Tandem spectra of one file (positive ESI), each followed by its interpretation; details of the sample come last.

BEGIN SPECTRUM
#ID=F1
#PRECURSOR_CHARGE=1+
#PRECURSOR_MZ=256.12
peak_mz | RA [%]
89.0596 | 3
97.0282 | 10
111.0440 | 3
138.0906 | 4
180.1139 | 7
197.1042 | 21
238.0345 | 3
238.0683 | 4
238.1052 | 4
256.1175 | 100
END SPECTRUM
By mass alone: 89.0596 C4H9O2+. Observed at 0.9 min.

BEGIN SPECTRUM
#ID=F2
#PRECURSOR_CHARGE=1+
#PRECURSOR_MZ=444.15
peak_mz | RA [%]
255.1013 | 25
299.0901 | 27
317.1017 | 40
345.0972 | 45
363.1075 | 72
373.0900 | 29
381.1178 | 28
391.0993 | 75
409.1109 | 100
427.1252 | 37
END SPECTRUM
No annotation. Observed at 2.2 min.

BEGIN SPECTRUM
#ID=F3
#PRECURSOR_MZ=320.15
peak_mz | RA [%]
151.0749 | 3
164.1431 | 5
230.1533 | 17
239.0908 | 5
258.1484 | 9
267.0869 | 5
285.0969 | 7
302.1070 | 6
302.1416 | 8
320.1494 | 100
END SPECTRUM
By mass alone: 164.1431 C11H18N+. Observed at 2.2 min.

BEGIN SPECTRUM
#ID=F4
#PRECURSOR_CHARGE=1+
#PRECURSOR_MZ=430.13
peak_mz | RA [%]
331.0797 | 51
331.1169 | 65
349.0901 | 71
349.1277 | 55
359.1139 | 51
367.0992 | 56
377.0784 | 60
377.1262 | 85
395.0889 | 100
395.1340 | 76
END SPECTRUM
Likely metal adduct ion. (p = 0.70). Observed at 2.4 min.

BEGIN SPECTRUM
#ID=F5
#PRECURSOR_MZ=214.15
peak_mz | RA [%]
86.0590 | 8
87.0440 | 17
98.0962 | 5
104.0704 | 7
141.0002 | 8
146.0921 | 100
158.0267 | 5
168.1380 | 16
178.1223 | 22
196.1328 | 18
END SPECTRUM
Unknown. Observed at 3.7 min.

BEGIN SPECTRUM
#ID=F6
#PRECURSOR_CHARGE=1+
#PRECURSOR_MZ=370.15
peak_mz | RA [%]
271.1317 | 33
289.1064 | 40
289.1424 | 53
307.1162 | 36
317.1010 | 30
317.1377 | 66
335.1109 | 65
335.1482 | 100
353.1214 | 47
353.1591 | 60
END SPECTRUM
No confident match or formula. Observed at 4.6 min.

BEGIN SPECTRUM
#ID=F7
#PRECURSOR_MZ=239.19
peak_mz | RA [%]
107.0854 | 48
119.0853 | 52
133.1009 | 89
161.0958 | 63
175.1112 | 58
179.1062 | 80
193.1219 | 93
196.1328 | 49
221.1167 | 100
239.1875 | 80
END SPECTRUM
Unknown. Observed at 5.5 min.

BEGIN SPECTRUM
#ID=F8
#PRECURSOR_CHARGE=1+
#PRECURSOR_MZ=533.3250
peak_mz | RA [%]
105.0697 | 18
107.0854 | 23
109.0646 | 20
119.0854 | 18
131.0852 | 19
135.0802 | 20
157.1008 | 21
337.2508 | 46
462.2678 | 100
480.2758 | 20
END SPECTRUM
By mass alone: 157.1008 C12H13+, 135.0802 C9H11O+, 131.0852 C10H11+, 119.0854 C9H11+, 109.0646 C7H9O+, 107.0854 C8H11+, 105.0697 C8H9+. Observed at 6.9 min.

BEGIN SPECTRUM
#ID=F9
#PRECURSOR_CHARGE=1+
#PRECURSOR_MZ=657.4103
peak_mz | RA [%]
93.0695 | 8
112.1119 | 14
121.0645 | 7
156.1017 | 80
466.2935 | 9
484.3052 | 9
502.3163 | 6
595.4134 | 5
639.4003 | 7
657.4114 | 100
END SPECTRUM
By mass alone: 156.1017 C8H14NO2+, 121.0645 C8H9O+, 112.1119 C7H14N+, 93.0695 C7H9+. Observed at 7.2 min.

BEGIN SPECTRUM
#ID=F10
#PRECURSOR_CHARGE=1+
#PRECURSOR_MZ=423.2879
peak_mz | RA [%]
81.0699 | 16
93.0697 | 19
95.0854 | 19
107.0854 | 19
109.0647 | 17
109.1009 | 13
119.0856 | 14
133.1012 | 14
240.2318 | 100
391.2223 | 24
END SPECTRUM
By mass alone: 119.0856 C9H11+, 109.1009 C8H13+, 109.0647 C7H9O+, 107.0854 C8H11+, 95.0854 C7H11+, 93.0697 C7H9+, 81.0699 C6H9+. Observed at 8.5 min.

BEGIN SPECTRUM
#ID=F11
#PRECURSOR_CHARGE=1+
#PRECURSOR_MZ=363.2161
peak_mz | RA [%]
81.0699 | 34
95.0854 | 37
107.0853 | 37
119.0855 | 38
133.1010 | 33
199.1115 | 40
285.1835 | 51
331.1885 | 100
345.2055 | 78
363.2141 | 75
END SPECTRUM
By mass alone: 119.0855 C9H11+, 107.0853 C8H11+, 95.0854 C7H11+, 81.0699 C6H9+. Observed at 9.6 min.

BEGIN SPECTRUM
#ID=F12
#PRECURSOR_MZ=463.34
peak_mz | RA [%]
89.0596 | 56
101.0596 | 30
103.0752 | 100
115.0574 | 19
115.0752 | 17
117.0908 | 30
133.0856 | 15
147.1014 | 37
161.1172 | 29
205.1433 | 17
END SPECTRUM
By mass alone: 161.1172 C8H17O3+, 147.1014 C7H15O3+, 117.0908 C6H13O2+, 115.0752 C6H11O2+, 103.0752 C5H11O2+, 101.0596 C5H9O2+, 89.0596 C4H9O2+. Observed at 9.6 min.

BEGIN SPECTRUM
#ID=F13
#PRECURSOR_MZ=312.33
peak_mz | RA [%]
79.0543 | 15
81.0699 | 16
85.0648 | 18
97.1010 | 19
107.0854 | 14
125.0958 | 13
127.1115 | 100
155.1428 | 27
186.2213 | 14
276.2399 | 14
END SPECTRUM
By mass alone: 107.0854 C8H11+, 97.1010 C7H13+, 85.0648 C5H9O+, 81.0699 C6H9+, 79.0543 C6H7+. Observed at 9.9 min.

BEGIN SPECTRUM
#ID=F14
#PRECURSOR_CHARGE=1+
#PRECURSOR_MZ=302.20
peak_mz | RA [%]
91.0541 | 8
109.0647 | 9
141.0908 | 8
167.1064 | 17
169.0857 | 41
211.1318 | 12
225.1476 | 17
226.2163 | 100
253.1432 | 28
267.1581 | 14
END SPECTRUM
By mass alone: 109.0647 C7H9O+, 91.0541 C7H7+. Observed at 10.0 min.

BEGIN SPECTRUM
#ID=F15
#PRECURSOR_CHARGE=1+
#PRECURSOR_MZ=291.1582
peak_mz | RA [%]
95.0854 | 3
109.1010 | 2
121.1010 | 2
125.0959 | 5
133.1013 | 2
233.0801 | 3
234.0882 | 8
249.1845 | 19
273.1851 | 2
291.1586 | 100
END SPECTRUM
By mass alone: 125.0959 C8H13O+, 121.1010 C9H13+, 109.1010 C8H13+, 95.0854 C7H11+. Observed at 10.5 min.

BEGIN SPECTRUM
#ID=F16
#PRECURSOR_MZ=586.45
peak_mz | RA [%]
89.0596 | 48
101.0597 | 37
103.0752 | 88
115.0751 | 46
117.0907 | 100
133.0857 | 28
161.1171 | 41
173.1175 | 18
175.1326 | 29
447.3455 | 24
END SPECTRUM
By mass alone: 173.1175 C9H17O3+, 161.1171 C8H17O3+, 117.0907 C6H13O2+, 115.0751 C6H11O2+, 103.0752 C5H11O2+, 101.0597 C5H9O2+, 89.0596 C4H9O2+. Observed at 10.6 min.
